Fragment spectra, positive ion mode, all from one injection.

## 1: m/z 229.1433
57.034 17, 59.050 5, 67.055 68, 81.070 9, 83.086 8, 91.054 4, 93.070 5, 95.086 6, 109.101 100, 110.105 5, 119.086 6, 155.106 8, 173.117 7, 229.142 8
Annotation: Low-mass fragments fit 109.101 C8H13+, 95.086 C7H11+, 83.086 C6H11+, 81.070 C6H9+, 67.055 C5H7+, 59.050 C3H7O+, 57.034 C3H5O+. Retention 2.6 min.

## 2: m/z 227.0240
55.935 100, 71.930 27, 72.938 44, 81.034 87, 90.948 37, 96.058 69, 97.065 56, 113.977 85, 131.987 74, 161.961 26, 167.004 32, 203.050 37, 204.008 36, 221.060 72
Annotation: Reads as iron adduct ion (FeC8H13NO3+). Confidence 0.85. Retention 2.7 min.

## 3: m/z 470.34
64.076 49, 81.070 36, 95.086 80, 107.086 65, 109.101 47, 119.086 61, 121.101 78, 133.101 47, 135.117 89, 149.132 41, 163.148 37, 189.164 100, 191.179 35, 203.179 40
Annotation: Low-mass fragments fit 119.086 C9H11+, 109.101 C8H13+, 107.086 C8H11+, 95.086 C7H11+, 81.070 C6H9+. Retention 2.7 min.

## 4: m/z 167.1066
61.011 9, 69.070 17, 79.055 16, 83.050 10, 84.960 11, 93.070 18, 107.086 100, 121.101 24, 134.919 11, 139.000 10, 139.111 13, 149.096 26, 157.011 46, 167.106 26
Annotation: Low-mass fragments fit 107.086 C8H11+, 93.070 C7H9+, 83.050 C5H7O+, 79.055 C6H7+, 69.070 C5H9+. Retention 2.8 min.

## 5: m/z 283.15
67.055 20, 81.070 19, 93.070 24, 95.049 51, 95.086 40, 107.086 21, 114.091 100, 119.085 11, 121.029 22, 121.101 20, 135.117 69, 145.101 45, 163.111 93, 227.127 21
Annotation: Low-mass fragments fit 145.101 C11H13+, 119.085 C9H11+, 114.091 C6H12NO+, 107.086 C8H11+, 95.086 C7H11+, 93.070 C7H9+, 81.070 C6H9+, 67.055 C5H7+. Retention 2.8 min.

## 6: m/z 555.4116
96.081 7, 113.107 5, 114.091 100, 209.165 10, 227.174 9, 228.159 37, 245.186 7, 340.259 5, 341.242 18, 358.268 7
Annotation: Low-mass fragments fit 114.091 C6H12NO+, 113.107 C6H13N2+, 96.081 C6H10N+. Retention 2.8 min.

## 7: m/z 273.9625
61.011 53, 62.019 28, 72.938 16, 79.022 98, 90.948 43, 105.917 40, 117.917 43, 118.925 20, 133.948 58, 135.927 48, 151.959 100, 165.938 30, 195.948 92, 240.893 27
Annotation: Reads as inorganic or metal-containing ion. Confidence 0.80. Retention 2.8 min.

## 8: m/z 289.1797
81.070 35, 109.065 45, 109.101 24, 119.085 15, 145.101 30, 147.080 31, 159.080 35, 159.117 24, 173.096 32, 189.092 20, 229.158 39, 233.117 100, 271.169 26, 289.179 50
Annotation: Low-mass fragments fit 159.117 C12H15+, 145.101 C11H13+, 119.085 C9H11+, 109.101 C8H13+, 109.065 C7H9O+, 81.070 C6H9+. Retention 2.9 min.

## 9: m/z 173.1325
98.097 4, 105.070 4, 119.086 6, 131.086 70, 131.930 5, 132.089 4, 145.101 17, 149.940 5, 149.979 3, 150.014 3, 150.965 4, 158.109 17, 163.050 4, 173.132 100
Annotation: Low-mass fragments fit 145.101 C11H13+, 131.086 C10H11+, 119.086 C9H11+, 105.070 C8H9+. Retention 3.0 min.

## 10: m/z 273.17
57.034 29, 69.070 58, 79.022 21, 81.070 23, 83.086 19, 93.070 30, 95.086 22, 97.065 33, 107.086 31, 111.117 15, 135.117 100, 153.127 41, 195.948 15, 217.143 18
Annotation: Low-mass fragments fit 107.086 C8H11+, 97.065 C6H9O+, 95.086 C7H11+, 93.070 C7H9+, 83.086 C6H11+, 81.070 C6H9+, 69.070 C5H9+, 57.034 C3H5O+. Retention 3.0 min.

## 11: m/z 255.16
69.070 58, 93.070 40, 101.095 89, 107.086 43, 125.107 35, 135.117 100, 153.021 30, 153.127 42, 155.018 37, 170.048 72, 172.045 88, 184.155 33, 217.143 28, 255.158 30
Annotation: Low-mass fragments fit 107.086 C8H11+, 93.070 C7H9+, 69.070 C5H9+. Retention 3.0 min.

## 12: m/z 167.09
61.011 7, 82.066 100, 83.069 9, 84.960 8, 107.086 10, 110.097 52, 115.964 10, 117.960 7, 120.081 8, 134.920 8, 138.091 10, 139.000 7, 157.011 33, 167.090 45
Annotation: Low-mass fragments fit 107.086 C8H11+. Retention 3.0 min.

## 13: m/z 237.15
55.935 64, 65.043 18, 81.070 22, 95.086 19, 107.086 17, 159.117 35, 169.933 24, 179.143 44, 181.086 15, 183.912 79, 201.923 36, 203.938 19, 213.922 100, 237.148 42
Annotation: Low-mass fragments fit 159.117 C12H15+, 107.086 C8H11+, 95.086 C7H11+, 81.070 C6H9+. Retention 3.1 min.

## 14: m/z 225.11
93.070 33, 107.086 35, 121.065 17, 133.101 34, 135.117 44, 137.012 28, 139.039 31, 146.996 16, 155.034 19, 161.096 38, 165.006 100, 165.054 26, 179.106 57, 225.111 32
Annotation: No confident match or formula. Retention 3.1 min.

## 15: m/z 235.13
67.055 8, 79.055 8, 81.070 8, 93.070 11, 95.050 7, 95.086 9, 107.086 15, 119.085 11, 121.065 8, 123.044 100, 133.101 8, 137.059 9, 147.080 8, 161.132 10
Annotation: Low-mass fragments fit 107.086 C8H11+, 95.086 C7H11+, 95.050 C6H7O+, 93.070 C7H9+, 81.070 C6H9+, 79.055 C6H7+, 67.055 C5H7+. Retention 3.1 min.

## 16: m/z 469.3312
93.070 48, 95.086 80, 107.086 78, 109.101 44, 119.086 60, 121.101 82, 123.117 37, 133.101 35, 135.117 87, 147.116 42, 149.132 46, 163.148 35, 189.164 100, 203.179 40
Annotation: Low-mass fragments fit 163.148 C12H19+, 149.132 C11H17+, 123.117 C9H15+, 119.086 C9H11+, 109.101 C8H13+, 107.086 C8H11+, 95.086 C7H11+, 93.070 C7H9+. Retention 3.2 min.

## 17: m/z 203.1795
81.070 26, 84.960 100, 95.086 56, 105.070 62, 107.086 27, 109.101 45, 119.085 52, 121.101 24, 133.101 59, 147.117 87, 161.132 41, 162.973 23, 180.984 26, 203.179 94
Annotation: Low-mass fragments fit 161.132 C12H17+, 119.085 C9H11+, 109.101 C8H13+, 107.086 C8H11+, 105.070 C8H9+, 95.086 C7H11+, 81.070 C6H9+. Retention 3.3 min.

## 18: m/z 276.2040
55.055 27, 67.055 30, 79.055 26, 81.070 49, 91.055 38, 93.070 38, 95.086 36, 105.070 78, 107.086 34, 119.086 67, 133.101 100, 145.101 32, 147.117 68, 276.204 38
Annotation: Ion formula C18H27O2+; adduct and structure open. The selected precursor is its M+1 isotope peak. Confidence 0.98. Retention 3.3 min.

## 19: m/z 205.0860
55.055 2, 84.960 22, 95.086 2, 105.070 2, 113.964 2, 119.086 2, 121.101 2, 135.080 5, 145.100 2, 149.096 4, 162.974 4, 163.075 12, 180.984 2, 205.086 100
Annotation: Low-mass fragments fit 149.096 C10H13O+, 119.086 C9H11+, 105.070 C8H9+, 95.086 C7H11+, 55.055 C4H7+. Retention 3.4 min.

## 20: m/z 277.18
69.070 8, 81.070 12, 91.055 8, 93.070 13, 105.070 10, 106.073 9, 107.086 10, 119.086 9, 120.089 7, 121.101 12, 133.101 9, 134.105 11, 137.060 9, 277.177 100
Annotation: Low-mass fragments fit 119.086 C9H11+, 107.086 C8H11+, 105.070 C8H9+, 93.070 C7H9+, 91.055 C7H7+, 81.070 C6H9+, 69.070 C5H9+. Possible markers: 91.055 (benzyl or tropylium). Retention 3.4 min.

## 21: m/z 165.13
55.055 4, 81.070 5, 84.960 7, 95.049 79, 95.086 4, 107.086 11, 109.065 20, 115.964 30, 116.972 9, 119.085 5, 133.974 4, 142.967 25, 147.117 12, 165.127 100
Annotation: No annotation. Retention 3.4 min.

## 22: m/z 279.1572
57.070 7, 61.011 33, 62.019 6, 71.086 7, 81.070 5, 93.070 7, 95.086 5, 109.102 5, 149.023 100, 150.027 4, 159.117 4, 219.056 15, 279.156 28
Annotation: Low-mass fragments fit 93.070 C7H9+, 71.086 C5H11+, 57.070 C4H9+. Retention 3.4 min.

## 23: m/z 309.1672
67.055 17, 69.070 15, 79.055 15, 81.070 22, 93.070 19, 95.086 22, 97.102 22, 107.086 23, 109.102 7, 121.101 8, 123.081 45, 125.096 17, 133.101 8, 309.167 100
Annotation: Low-mass fragments fit 125.096 C8H13O+, 123.081 C8H11O+, 107.086 C8H11+, 97.102 C7H13+, 95.086 C7H11+, 93.070 C7H9+, 81.070 C6H9+, 67.055 C5H7+. Retention 3.6 min.

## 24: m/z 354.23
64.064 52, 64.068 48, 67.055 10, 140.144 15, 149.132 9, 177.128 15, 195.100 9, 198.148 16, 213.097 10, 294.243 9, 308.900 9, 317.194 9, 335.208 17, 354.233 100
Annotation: Low-mass fragments fit 140.144 C9H18N+, 67.055 C5H7+. Retention 3.6 min.

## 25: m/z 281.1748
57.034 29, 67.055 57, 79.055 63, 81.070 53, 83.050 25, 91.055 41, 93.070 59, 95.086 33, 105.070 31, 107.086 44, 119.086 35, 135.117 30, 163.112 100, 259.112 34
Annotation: Low-mass fragments fit 163.112 C11H15O+, 119.086 C9H11+, 107.086 C8H11+, 93.070 C7H9+, 91.055 C7H7+, 81.070 C6H9+, 79.055 C6H7+, 67.055 C5H7+. Possible markers: 91.055 (benzyl or tropylium). Retention 3.7 min.

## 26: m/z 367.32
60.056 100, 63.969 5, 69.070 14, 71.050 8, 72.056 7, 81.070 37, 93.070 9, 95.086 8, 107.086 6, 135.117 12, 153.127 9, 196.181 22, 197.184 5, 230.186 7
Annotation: Low-mass fragments fit 153.127 C10H17O+, 107.086 C8H11+, 95.086 C7H11+, 93.070 C7H9+, 81.070 C6H9+, 71.050 C4H7O+, 69.070 C5H9+. Retention 3.7 min.

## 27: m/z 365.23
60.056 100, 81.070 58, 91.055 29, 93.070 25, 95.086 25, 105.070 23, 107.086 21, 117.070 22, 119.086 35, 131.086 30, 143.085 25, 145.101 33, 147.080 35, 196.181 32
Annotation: Low-mass fragments fit 145.101 C11H13+, 143.085 C11H11+, 131.086 C10H11+, 119.086 C9H11+, 95.086 C7H11+, 93.070 C7H9+, 91.055 C7H7+, 81.070 C6H9+. Possible markers: 91.055 (benzyl or tropylium). Retention 3.7 min.

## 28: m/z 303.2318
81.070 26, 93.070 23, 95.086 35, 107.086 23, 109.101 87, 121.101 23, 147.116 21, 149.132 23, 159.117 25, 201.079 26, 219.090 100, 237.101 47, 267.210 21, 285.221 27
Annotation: Low-mass fragments fit 159.117 C12H15+, 109.101 C8H13+, 107.086 C8H11+, 95.086 C7H11+, 93.070 C7H9+, 81.070 C6H9+. Retention 3.8 min.

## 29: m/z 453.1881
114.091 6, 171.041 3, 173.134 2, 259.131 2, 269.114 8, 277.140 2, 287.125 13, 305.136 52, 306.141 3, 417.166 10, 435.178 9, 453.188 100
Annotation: Low-mass fragments fit 114.091 C6H12NO+. Retention 3.8 min.

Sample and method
Organism: Euphorbiaceae
Mass spectrometer: Q-Exactive Plus
Preparation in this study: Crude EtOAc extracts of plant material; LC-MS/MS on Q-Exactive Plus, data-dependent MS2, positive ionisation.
Extract: ethyl acetate
Method: Q-Exactive Plus, ddMS2, positive mode
Material: plant crude extract
Setting: New Caledonia
Title: New Caledonian Euphorbiaceae part2
